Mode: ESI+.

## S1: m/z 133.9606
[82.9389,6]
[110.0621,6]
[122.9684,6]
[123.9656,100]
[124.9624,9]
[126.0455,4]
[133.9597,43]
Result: Likely inorganic or metal-containing ion. Eluted at 10.2 min.

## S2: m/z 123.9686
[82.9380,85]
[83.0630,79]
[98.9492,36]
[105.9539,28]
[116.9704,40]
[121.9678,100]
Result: Likely inorganic or metal-containing ion. Eluted at 10.2 min.

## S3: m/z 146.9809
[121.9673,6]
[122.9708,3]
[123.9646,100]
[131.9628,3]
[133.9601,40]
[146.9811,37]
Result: Likely inorganic or metal-containing ion. Eluted at 10.3 min.

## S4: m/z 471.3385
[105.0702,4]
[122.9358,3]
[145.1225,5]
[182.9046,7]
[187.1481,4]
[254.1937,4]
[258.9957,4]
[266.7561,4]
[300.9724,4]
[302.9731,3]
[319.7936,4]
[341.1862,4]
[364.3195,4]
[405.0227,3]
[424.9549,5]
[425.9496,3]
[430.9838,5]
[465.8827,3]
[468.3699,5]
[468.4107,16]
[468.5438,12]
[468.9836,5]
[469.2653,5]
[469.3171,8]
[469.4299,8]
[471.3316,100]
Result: Small ions: 145.1225 C8H17O2+, 105.0702 C8H9+. Eluted at 10.3 min.

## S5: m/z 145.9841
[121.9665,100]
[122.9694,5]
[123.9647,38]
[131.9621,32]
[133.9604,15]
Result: Likely inorganic or metal-containing ion. Eluted at 10.3 min.

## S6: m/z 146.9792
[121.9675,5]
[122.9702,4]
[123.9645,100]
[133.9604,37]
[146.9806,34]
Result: Likely inorganic or metal-containing ion. Eluted at 10.3 min.

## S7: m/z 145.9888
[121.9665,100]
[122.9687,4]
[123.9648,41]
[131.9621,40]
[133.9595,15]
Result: Likely inorganic or metal-containing ion. Eluted at 10.3 min.

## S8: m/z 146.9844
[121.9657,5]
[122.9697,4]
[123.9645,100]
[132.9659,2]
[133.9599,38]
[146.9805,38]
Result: Likely inorganic or metal-containing ion. Eluted at 10.4 min.

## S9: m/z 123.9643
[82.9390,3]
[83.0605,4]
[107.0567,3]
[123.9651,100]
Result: Likely inorganic or metal-containing ion. This scan alone may not settle the call. Eluted at 10.4 min.

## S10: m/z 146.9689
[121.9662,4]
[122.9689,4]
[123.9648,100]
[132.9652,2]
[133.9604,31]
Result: Likely inorganic or metal-containing ion. Eluted at 10.4 min.

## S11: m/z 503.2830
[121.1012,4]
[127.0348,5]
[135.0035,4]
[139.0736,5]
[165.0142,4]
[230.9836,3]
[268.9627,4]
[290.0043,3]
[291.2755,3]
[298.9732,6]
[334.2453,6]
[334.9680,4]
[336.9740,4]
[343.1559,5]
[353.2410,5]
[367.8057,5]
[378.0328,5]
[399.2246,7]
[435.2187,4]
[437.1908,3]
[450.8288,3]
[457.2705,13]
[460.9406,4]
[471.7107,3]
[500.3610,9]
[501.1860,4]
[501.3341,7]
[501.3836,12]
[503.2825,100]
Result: Mass differences fit C5H8 to 435.2187. Small ions: 121.1012 C9H13+. Eluted at 10.4 min.

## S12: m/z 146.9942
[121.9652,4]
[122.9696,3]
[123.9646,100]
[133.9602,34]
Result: Likely inorganic or metal-containing ion. Eluted at 10.4 min.

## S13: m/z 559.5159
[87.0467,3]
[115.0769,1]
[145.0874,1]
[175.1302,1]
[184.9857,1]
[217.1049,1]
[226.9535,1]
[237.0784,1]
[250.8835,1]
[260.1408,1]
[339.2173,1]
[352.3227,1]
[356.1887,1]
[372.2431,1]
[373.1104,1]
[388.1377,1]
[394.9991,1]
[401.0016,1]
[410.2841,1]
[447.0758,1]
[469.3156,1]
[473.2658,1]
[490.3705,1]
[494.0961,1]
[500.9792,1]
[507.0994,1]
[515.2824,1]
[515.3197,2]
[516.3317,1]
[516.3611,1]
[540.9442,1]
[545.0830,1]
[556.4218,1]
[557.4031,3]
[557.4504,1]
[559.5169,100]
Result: Best ion formula, uncertain: C34H68N2NaO2+. This ion alone may not settle the call. Eluted at 10.5 min.

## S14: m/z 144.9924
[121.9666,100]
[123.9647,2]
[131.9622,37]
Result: Likely inorganic or metal-containing ion. Eluted at 10.5 min.

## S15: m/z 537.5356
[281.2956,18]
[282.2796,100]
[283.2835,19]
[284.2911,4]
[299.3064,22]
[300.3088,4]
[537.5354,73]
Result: [M+H]+ of C34H68N2O2; a weak lead is N-[2-(hexadecanoylamino)ethyl]hexadecanamide, CCCCCCCCCCCCCCCC(=O)NCCNC(=O)CCCCCCCCCCCCCCC or something close to it. Likely class: Fatty Acyls. Eluted at 10.5 min.
Fragment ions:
- 281.2956 = C18H37N2+
- 282.2796 = C18H36NO+
- 299.3064 = C18H39N2O+
- 537.5354 = precursor
Ranked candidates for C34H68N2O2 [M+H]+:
- N-[2-(hexadecanoylamino)ethyl]hexadecanamide, CCCCCCCCCCCCCCCC(=O)NCCNC(=O)CCCCCCCCCCCCCCC 0.68
- something else 0.32

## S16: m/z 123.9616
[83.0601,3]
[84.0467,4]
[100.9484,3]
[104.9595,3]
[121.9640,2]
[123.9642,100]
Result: Likely inorganic or metal-containing ion. This scan alone may not settle the call. Eluted at 10.5 min.

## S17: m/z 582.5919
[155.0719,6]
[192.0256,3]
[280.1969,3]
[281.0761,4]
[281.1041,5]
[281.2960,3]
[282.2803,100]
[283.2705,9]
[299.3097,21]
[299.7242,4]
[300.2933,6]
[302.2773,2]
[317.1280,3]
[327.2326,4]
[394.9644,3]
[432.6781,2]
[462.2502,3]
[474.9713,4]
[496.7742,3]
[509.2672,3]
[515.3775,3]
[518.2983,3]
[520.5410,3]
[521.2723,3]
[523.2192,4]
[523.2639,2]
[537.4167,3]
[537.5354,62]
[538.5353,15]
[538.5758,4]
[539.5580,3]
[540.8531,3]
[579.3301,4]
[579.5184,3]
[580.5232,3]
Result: [M+NH4]+ of C36H72N2O2; a weak lead is N-[2-(hexadecanoylamino)ethyl]octadecanamide, CCCCCCCCCCCCCCCCCC(=O)NCCNC(=O)CCCCCCCCCCCCCCC or something close to it. This scan alone may not settle the call. Eluted at 10.5 min.
Fragment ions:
- 282.2803 = C18H36NO+
- 537.5354 = C34H69N2O2+
Ranked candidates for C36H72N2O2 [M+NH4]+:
- N-[2-(hexadecanoylamino)ethyl]octadecanamide, CCCCCCCCCCCCCCCCCC(=O)NCCNC(=O)CCCCCCCCCCCCCCC 0.67
- something else 0.33

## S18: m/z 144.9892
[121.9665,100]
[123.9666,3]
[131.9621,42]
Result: Likely inorganic or metal-containing ion. Eluted at 10.5 min.

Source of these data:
Organism or sample type: Homo sapiens
Acquired on: maXis impact HD
Run details: method: reverse-phase C18 LC-MS, maXis Impact HD qTOF; extract: 90% ethanol-water; material: stool (fecal swab)
Title: American Gut Phase 1 - Metabolomics
